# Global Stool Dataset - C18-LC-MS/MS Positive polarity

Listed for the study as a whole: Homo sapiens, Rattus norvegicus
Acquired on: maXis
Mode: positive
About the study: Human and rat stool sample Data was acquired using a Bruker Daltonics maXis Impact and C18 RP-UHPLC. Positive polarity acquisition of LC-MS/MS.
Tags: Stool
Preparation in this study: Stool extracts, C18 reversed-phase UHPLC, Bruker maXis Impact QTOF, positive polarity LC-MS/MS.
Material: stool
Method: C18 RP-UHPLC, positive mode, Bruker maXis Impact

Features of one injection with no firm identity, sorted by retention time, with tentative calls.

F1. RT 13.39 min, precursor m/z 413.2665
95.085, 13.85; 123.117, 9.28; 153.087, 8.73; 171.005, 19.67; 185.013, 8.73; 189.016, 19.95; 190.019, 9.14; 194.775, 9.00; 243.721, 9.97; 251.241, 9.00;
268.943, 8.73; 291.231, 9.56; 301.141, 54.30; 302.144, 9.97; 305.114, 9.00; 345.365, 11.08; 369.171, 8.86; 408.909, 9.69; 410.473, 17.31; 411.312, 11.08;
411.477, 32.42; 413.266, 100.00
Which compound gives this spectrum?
Tentative composition C24H38NaO4+.

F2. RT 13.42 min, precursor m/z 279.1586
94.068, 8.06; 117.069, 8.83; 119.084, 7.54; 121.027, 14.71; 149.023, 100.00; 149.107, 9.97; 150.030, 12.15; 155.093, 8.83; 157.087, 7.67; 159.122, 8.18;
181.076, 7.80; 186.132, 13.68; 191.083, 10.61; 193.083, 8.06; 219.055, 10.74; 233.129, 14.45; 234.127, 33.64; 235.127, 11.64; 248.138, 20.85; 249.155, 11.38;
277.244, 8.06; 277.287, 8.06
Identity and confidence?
C16H23O4+; most likely C16H22O4 as [M+H]+. No structure assigned. Class: Benzene and substituted derivatives. Confidence 0.80.
Ranked candidates for C16H22O4 [M+H]+: 0.11 Dibutyl phthalate, CCCCOC(=O)c1ccccc1C(=O)OCCCC | 0.05 Octyl hydrogen phthalate, CCCCCCCCOC(=O)c1ccccc1C(=O)O | 0.04 2-Methyl butyl propyl phthalate, CCCOC(=O)c1ccccc1C(=O)OCC(C)CC | 0.04 Butyl isobutyl phthalate, CCCCOC(=O)c1ccccc1C(=O)OCC(C)C | 0.76 other
Fragment ions: m/z 117.069 C9H9+ (loss of C7H14O4) | m/z 121.027 C7H5O2+ (loss of C9H18O2) | m/z 149.023 C8H5O3+ (loss of C8H18O) | m/z 150.030 C8H6O3+• | m/z 248.138 C15H20O3+•

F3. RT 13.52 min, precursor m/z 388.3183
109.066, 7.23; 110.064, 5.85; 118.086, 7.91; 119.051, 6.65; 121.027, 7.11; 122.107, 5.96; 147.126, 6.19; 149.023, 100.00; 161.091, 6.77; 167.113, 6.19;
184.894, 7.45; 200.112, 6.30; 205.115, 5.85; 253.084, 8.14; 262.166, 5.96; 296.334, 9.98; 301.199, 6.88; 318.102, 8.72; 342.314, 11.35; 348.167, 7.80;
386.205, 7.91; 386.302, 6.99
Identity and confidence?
Tentative composition C25H42NO2+. A better scan would help confirm this. Some main peaks are unassigned, so the spectrum may be mixed.

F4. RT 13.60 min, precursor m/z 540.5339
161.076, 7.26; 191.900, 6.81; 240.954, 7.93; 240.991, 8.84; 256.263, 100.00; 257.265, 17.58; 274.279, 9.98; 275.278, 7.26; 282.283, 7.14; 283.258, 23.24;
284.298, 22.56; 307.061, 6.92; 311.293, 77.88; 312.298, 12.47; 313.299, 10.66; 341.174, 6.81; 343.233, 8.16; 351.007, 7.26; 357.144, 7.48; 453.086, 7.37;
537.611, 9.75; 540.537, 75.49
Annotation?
Tentative composition C34H70NO3+. A better scan would help confirm this. Confidence 0.78.
Fragment ions: m/z 256.263 C16H34NO+ | m/z 311.293 C20H39O2+ | m/z 540.537 precursor

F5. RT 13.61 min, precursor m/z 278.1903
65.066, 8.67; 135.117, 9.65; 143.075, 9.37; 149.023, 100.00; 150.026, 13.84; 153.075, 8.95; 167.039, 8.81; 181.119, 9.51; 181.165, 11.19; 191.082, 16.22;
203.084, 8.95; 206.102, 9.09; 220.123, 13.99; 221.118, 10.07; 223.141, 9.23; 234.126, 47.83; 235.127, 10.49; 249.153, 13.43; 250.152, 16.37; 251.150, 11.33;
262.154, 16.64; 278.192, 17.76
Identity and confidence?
Tentative composition C20H24N+. Some main peaks are unassigned, so the spectrum may be mixed.

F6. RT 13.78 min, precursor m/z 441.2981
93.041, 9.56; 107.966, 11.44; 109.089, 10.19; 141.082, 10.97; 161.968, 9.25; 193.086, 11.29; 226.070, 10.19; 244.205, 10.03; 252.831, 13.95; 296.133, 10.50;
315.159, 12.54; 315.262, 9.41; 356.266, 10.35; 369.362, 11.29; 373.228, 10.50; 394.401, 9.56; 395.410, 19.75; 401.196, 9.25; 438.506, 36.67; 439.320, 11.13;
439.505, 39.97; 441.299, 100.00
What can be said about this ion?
Tentative composition C26H42NaO4+. Another ion of the same compound would help confirm this. Some main peaks are unassigned, so the spectrum may be mixed.

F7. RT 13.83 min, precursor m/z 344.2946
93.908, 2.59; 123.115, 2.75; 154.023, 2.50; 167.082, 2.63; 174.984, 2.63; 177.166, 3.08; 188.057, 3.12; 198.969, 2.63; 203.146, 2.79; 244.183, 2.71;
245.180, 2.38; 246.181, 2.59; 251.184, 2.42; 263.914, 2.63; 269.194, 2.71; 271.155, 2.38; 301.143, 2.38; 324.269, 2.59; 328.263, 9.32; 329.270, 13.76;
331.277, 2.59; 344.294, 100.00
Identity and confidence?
Tentative composition C23H38NO+.

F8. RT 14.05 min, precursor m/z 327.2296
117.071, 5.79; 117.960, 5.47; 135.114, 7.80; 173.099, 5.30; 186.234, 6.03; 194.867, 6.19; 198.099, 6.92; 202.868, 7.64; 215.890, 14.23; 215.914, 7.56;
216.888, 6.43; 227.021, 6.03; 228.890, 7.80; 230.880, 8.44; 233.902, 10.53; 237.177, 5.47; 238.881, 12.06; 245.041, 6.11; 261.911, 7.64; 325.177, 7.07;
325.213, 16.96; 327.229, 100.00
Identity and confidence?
Tentative composition C22H31O2+. A better scan would help confirm this.

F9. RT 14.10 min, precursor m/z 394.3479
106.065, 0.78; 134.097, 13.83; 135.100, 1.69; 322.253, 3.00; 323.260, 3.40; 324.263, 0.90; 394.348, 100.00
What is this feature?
[M+H]+ of C28H43N, probably DODPA, CC(C)(C)CC(C)(C)c1ccc(Nc2ccc(C(C)(C)CC(C)(C)C)cc2)cc1. Class: Benzene and substituted derivatives. Confidence 0.71.
Ranked candidates for C28H43N [M+H]+: 0.71 DODPA, CC(C)(C)CC(C)(C)c1ccc(Nc2ccc(C(C)(C)CC(C)(C)C)cc2)cc1 | 0.12 CCCCCC(C)(C)c1ccc(Nc2ccc(C(C)(C)CCCCC)cc2)cc1 | 0.04 CCC(C)(C)C(C)(C)c1ccc(Nc2ccc(C(C)(C)C(C)(C)CC)cc2)cc1 | 0.13 other
Fragment ions: m/z 106.065 C7H8N+ | m/z 134.097 C9H12N+ | m/z 322.253 C23H32N+ from *C(C)(C)c1ccc(Nc2ccc(C(C)(C)CC(C)(C)C)cc2)cc1 | m/z 323.260 C23H33N+• | m/z 394.348 precursor

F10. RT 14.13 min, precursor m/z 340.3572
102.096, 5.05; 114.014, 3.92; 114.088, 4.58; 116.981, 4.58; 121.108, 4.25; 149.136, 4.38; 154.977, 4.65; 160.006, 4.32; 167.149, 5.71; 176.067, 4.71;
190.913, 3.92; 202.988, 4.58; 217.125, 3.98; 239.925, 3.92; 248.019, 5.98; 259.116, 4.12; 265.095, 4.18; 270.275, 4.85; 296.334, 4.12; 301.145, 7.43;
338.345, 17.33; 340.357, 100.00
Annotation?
Unknown.

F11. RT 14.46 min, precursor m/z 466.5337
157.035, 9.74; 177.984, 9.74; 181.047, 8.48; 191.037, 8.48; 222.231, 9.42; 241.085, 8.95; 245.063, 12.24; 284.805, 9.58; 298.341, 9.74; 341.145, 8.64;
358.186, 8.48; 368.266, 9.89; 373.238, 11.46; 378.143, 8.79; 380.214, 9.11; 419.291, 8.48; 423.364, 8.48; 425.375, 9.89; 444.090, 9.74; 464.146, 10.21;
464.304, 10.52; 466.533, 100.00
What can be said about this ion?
Tentative composition C32H68N+.

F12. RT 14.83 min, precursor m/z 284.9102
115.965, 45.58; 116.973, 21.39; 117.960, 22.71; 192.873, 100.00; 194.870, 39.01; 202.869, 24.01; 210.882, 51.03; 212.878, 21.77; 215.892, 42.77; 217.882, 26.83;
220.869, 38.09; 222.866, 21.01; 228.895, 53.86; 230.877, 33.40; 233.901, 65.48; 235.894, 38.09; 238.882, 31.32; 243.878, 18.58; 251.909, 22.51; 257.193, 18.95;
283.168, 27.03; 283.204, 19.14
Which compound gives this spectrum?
Reads as inorganic or metal-containing ion. Confidence 0.80.

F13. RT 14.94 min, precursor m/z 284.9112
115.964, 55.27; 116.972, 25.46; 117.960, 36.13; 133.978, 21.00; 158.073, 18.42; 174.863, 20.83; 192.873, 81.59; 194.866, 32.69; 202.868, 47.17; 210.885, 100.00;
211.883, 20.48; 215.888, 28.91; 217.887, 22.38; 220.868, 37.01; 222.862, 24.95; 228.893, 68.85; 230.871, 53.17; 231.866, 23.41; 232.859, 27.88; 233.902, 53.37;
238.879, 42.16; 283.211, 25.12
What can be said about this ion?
Reads as inorganic or metal-containing ion. Confidence 0.80.

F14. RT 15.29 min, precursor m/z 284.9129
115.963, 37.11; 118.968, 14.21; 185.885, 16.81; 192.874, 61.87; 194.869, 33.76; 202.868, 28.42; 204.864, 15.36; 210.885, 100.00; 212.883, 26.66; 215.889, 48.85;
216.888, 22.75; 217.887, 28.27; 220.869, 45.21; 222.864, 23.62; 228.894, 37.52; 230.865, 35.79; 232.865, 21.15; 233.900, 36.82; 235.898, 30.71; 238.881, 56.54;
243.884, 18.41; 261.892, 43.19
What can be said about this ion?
Reads as inorganic or metal-containing ion. Confidence 0.80.

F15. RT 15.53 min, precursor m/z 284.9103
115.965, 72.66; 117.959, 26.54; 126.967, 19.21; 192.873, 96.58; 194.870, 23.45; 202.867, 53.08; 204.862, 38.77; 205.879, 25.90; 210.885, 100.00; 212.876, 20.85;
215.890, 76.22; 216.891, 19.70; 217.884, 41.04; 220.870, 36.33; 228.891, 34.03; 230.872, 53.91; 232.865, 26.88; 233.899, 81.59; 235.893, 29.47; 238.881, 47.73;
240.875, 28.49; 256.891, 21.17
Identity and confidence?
Reads as inorganic or metal-containing ion. Confidence 0.80.

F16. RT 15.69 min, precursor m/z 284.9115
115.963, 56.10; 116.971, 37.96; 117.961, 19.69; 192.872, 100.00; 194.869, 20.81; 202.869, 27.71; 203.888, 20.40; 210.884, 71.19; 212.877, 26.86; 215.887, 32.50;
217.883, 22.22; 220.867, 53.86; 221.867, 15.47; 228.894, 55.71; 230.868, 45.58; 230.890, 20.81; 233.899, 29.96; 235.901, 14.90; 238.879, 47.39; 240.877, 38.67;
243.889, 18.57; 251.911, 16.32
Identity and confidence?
Reads as inorganic or metal-containing ion. Confidence 0.80.

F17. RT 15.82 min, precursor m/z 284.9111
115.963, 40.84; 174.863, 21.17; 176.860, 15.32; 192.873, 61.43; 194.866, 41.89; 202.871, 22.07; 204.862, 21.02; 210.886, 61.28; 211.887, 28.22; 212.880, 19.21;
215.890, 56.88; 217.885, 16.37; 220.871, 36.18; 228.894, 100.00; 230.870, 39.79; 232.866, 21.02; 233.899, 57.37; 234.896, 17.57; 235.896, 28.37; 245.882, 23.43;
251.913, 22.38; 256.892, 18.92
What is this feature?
Reads as inorganic or metal-containing ion. Confidence 0.80.

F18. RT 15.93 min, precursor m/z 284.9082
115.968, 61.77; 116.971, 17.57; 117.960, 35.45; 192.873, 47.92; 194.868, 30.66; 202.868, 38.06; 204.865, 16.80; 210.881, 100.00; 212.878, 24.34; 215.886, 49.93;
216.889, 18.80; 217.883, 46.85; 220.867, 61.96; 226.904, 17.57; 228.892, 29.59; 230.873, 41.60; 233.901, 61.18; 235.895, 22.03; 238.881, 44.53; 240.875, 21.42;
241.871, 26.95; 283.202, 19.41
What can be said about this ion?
Reads as inorganic or metal-containing ion. Confidence 0.80.

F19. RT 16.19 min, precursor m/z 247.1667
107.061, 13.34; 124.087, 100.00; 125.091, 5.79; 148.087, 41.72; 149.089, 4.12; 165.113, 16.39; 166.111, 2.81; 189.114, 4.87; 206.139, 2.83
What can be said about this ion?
Tentative composition C12H19N6+. Confidence 0.74.
Fragment ions: m/z 107.061 C6H7N2+ (loss of C6H12N4) | m/z 124.087 C6H10N3+ (loss of C6H9N3) | m/z 148.087 C8H10N3+ (loss of C4H9N3) | m/z 165.113 C8H13N4+ (loss of C4H6N2) | m/z 189.114 C10H13N4+ (loss of C2H6N2)

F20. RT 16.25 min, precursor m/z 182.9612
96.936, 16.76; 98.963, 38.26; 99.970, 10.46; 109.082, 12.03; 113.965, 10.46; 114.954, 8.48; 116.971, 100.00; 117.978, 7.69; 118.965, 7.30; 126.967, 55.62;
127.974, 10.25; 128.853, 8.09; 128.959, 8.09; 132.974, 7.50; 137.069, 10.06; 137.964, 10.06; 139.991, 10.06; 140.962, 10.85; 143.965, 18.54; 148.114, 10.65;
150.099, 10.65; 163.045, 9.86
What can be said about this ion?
Reads as inorganic or metal-containing ion. Confidence 0.80.

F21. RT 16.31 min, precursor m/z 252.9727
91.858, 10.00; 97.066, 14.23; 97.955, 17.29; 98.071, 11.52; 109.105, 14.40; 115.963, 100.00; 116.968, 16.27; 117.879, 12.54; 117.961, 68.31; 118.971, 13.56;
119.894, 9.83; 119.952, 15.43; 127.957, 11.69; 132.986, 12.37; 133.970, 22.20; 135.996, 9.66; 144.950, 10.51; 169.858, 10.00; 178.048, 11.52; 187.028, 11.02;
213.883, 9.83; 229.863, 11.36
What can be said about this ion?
Reads as inorganic or metal-containing ion. A better scan would help confirm this. Confidence 0.72.

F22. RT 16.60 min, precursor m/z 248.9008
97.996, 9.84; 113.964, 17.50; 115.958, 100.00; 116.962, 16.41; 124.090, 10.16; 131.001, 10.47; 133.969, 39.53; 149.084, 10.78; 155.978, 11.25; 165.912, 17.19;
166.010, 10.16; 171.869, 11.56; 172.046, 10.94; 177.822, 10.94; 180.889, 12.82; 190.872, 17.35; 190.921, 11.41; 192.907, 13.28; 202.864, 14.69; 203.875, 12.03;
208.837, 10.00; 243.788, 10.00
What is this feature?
Reads as inorganic or metal-containing ion. A better scan would help confirm this. Confidence 0.78.
